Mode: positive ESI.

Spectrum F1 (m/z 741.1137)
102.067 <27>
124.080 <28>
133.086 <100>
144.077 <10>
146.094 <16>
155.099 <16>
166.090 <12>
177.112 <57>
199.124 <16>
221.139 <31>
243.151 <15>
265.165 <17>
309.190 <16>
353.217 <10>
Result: Small ions: 133.086 C6H13O3+. Commonly read as 133.086 (polyethylene glycol unit), though other structures fit. Eluted at 271 s.

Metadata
Sample origin: Homo sapiens
Mass spectrometer: maXis
Study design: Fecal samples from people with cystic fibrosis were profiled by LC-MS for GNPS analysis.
Material: feces
Clinical group: cystic fibrosis
Project: CF Fecal study
